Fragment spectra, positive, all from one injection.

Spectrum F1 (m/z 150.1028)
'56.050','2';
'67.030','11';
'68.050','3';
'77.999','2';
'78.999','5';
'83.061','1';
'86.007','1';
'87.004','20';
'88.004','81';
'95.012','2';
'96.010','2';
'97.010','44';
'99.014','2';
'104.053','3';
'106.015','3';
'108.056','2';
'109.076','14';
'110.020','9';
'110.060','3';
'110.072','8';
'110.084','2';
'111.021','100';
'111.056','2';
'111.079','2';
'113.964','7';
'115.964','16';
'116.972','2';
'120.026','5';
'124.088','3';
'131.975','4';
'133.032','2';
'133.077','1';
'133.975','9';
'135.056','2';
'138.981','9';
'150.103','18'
Ion formula probably C8H12N3+. This spectrum alone may not be enough to confirm it. Much of the strong signal is not assigned to this ion. Retention 6.2 min.

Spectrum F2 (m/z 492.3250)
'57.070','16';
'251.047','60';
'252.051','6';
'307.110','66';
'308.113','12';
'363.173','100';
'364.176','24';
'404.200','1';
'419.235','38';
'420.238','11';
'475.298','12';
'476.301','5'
[M+NH4]+ of C28H43O4P; best candidate, uncertain: bis(2,4-ditert-butylphenyl) hydrogen phosphate, CC(C)(C)c1ccc(OP(=O)(O)Oc2ccc(C(C)(C)C)cc2C(C)(C)C)c(C(C)(C)C)c1. Likely class: Organic phosphoric acids and derivatives. Retention 6.2 min.
Structure candidates for C28H43O4P [M+NH4]+, most likely first: bis(2,4-ditert-butylphenyl) hydrogen phosphate, CC(C)(C)c1ccc(OP(=O)(O)Oc2ccc(C(C)(C)C)cc2C(C)(C)C)c(C(C)(C)C)c1 (0.64) | bis(2,6-ditert-butylphenyl) hydrogen phosphate, CC(C)(C)c1cccc(C(C)(C)C)c1OP(=O)(O)Oc1c(C(C)(C)C)cccc1C(C)(C)C (0.04) | bis(3,5-ditert-butylphenyl) hydrogen phosphate, CC(C)(C)c1cc(OP(=O)(O)Oc2cc(C(C)(C)C)cc(C(C)(C)C)c2)cc(C(C)(C)C)c1 (0.03) | something else (0.29)

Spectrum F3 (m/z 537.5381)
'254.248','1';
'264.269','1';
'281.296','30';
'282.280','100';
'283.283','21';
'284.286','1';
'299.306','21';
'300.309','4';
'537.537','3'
Tentatively N-[2-(hexadecanoylamino)ethyl]hexadecanamide, CCCCCCCCCCCCCCCC(=O)NCCNC(=O)CCCCCCCCCCCCCCC or a related isomer (C34H68N2O2, [M+H]+). Likely class: Fatty Acyls. Retention 6.2 min.
Structure candidates for C34H68N2O2 [M+H]+, most likely first: N-[2-(hexadecanoylamino)ethyl]hexadecanamide, CCCCCCCCCCCCCCCC(=O)NCCNC(=O)CCCCCCCCCCCCCCC (0.68) | something else (0.32)

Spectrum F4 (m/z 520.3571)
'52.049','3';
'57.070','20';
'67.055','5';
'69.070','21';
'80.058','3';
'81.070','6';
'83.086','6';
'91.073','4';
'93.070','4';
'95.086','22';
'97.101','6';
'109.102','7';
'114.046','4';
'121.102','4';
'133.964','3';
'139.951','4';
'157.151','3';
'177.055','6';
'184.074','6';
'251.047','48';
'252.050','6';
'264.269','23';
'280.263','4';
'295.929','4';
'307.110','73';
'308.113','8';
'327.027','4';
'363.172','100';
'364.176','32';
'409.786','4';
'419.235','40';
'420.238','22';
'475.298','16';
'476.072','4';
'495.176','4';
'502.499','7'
Fragment formulas: 419.235 C24H36O4P+, 363.172 C20H28O4P+, 307.110 C16H20O4P+, 264.269 C18H34N+, 251.047 C12H12O4P+, 95.086 C7H11+. Ion formula probably C30H51NO4P+. Retention 6.2 min.

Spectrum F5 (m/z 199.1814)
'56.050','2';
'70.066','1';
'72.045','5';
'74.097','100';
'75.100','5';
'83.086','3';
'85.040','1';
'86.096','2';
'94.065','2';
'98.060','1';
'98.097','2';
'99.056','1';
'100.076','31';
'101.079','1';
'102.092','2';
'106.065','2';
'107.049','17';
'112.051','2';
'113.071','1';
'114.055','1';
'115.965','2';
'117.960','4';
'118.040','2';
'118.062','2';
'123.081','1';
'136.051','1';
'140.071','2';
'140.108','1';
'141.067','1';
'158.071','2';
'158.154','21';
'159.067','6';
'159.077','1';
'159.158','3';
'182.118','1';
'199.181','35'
Fragment formulas: 158.154 C9H20NO+, 107.049 C7H7O+, 100.076 C5H10NO+, 74.097 C4H12N+, 72.045 C3H6NO+. C11H23N2O+; most likely C11H22N2O as [M+H]+. No structure assigned. Retention 6.2 min.
Structure candidates for C11H22N2O [M+H]+, most likely first: 3-cyclohexyl-1,1-diethylurea, CCN(CC)C(=O)NC1CCCCC1 (0.36) | 1,1-diethyl-3-(1-methylcyclopentyl)urea, CCN(CC)C(=O)NC1(C)CCCC1 (0.04) | something else (0.60)

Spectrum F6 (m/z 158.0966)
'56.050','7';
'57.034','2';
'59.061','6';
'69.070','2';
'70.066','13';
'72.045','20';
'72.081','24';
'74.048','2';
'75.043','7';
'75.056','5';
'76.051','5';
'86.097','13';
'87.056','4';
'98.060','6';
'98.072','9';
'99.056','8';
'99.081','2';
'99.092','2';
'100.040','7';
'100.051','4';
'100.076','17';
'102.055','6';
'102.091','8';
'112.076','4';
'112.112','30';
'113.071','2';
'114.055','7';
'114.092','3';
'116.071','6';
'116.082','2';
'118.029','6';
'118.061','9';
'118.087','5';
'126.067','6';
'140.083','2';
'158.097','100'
Not annotated. Retention 6.2 min.

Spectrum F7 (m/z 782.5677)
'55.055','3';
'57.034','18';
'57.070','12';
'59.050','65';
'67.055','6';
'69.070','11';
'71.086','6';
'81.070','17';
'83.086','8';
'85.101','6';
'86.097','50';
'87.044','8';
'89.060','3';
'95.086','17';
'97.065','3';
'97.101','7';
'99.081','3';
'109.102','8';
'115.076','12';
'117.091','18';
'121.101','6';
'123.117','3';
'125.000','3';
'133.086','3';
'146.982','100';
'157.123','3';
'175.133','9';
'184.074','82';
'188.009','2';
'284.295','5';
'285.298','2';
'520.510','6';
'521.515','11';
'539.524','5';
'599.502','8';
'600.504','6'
Composition C42H82NNaO8P+; not identified further. This scan alone may not settle the call. Retention 6.2 min.

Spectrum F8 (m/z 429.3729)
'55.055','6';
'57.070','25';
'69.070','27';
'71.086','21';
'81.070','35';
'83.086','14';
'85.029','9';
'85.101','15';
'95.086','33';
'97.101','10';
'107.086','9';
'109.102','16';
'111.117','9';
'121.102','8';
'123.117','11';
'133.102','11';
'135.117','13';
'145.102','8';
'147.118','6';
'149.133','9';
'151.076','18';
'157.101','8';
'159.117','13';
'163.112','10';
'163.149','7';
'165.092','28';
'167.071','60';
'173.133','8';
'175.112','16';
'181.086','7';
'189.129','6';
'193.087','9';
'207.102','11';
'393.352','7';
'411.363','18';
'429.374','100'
Precursor loses H2O to 411.363, 2 H2O to 393.352. Assigned ions: 165.092 C10H13O2+, 95.086 C7H11+, 81.070 C6H9+. C29H49O2+; most likely C29H48O2 as [M+H]+. No structure assigned. Retention 6.3 min.
Structure candidates for C29H48O2 [M+H]+, most likely first: CCC(CCC(C)C1CCC2C3C(=O)C=C4CC(O)CCC4(C)C3CCC12C)C(C)C (0.46) | Stigmastane-3,6-dione, CCC(CCC(C)C1CCC2C3CC(=O)C4CC(=O)CCC4(C)C3CCC12C)C(C)C (0.08) | CCC(CCC(C)C1CCC2C3C(C=O)=C4CC(O)CCC4(C)C3CCC12C)C(C)C (0.04) | CCC(CCC(C)C1CCC2C3C(=O)C(=O)C4CCCCC4(C)C3CCC12C)C(C)C (0.03) | something else (0.39)

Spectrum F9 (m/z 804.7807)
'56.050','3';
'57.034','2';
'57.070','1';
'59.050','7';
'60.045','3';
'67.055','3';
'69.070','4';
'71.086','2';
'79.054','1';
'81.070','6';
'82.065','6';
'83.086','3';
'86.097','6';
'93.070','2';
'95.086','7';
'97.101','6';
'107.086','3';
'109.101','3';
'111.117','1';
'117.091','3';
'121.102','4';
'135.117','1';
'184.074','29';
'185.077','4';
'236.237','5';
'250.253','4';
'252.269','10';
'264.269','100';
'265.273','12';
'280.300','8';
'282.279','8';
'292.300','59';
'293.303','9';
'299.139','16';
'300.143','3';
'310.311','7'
Main product ions: 292.300 C20H38N+, 264.269 C18H34N+, 252.269 C17H34N+. C52H102NO4+; most likely C52H101NO4 as [M+H]+. No structure assigned. Retention 6.3 min.

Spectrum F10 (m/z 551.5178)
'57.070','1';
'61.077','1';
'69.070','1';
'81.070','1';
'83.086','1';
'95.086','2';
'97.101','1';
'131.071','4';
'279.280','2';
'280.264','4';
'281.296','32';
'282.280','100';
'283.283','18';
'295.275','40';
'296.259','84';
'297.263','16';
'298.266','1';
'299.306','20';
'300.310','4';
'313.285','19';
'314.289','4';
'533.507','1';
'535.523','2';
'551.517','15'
Ion formula probably C34H67N2O3+. Retention 6.3 min.

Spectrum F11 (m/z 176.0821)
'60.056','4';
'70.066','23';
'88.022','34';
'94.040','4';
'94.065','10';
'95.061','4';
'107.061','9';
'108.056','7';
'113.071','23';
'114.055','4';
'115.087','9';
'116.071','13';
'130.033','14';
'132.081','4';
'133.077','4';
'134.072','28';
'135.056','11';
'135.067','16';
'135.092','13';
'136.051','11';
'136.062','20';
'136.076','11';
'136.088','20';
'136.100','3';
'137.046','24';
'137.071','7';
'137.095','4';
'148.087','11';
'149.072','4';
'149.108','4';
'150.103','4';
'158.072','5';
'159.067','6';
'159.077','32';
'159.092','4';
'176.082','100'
Precursor loses H2O to 158.072, CO to 148.087, C2H2O to 134.072, HNCO to 133.077. Ion formula probably C9H10N3O+. This ion alone may not settle the call. Retention 6.3 min.

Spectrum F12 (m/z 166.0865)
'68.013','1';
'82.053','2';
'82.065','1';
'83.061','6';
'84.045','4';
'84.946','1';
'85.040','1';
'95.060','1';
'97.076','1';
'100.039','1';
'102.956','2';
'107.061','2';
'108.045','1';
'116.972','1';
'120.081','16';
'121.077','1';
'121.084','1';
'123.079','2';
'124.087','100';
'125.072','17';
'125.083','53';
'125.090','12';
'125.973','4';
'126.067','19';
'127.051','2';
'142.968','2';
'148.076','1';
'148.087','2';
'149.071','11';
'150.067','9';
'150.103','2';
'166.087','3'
Precursor loses CH2O2 to 120.081. Ion formula probably C9H12NO2+. Retention 6.3 min.

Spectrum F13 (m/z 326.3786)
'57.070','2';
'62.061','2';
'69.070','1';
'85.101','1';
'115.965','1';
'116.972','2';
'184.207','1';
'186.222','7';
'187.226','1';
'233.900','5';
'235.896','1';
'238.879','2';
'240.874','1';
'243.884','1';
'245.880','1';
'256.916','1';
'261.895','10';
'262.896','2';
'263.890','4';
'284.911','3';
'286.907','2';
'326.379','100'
Small ions: 85.101 C6H13+, 69.070 C5H9+, 62.061 C2H8NO+, 57.070 C4H9+. Retention 6.4 min.

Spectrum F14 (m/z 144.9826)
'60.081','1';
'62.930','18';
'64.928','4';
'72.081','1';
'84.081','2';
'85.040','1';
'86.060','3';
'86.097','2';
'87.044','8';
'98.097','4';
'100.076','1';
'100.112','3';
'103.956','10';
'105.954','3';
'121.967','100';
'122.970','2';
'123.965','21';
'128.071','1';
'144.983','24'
Likely inorganic or metal-containing ion. Retention 6.4 min.

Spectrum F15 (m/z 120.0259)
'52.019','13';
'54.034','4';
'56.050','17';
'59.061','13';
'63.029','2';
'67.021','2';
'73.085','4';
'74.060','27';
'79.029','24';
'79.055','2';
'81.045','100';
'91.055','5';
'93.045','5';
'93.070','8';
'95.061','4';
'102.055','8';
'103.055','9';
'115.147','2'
No confident match or formula. Retention 6.4 min.

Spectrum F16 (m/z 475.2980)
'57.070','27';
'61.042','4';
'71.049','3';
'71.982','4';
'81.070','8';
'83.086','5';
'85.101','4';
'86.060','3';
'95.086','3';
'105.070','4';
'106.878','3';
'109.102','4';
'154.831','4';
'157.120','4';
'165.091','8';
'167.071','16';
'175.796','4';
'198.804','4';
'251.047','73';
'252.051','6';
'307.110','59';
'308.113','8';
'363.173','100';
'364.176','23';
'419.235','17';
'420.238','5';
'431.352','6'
Precursor loses C4H8 to 419.235. [M+H]+ of C28H43O4P; best candidate, uncertain: bis(2,4-ditert-butylphenyl) hydrogen phosphate, CC(C)(C)c1ccc(OP(=O)(O)Oc2ccc(C(C)(C)C)cc2C(C)(C)C)c(C(C)(C)C)c1. Likely class: Organic phosphoric acids and derivatives. Retention 6.4 min.
Structure candidates for C28H43O4P [M+H]+, most likely first: bis(2,4-ditert-butylphenyl) hydrogen phosphate, CC(C)(C)c1ccc(OP(=O)(O)Oc2ccc(C(C)(C)C)cc2C(C)(C)C)c(C(C)(C)C)c1 (0.55) | something else (0.45)

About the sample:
Sample origin: Mus musculus
Instrument: Q-Exactive
Preparation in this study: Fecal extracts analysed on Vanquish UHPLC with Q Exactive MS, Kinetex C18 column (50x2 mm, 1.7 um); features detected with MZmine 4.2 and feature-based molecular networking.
Material: feces
Genotype: Apoe knockout
Title: ApoEKO IHC mousegut
